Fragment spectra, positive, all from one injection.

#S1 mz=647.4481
strong (>30%): 335.2173 [C18H32NaO4+]
medium (5-30%): 109.1152 317.1952 336.2199 337.1030 337.2390 [C20H33O4+] 526.3210
weak (<5%): 149.1232 152.0775 153.0867 162.0582 167.1087 171.1286 172.8989 177.0853 191.1029 [C10H16NaO2+] 236.1634 261.2961 283.9120 323.1984 330.9820 333.2121 353.2151 [C16H33O8+] 462.1974 479.0979 530.2596 576.0258 581.3914
Interpretation: Tentative composition C36H64NaO8+. It comes off at 340 s.

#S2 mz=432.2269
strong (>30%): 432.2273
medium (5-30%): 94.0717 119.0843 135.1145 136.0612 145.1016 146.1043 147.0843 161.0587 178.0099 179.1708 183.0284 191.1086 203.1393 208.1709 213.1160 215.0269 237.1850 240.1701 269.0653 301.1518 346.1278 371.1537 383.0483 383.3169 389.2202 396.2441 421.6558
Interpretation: Mass differences fit HNCO to 389.2202. It comes off at 392 s.

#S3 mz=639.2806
strong (>30%): 552.2747 553.2737 [C34H37N2O5+ (loss of C2H2N2O2)] 639.2794 [C36H39N4O7+ precursor]
medium (5-30%): 180.1089 185.1270 [C9H17N2O2+] 206.1227 265.1152 [C8H17N4O6+] 339.2838 371.2131 [C25H27N2O+] 422.1423 431.2004 [C31H27O2+] 479.2415 486.2132 494.2669 502.2148 [C32H28N3O3+] 508.2873 [C34H38NO3+] 521.2495 524.2128 525.9027 536.7256 537.2446 547.2397 [C31H35N2O7+ (loss of C5H4N2)] 551.2569 [C34H35N2O5+ (loss of C2H4N2O2)] 554.2679 554.3127 579.2651 607.2537 [C35H35N4O6+ (loss of CH4O)] 609.2624
Interpretation: Tentative composition C36H39N4O7+. A better scan would help confirm this. It comes off at 484 s.

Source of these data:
Organism: Porites
Mass spectrometer: maXis
Study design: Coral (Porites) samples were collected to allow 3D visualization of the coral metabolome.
This injection: material: coral tissue
Dataset: 3D Coral Metabolomics
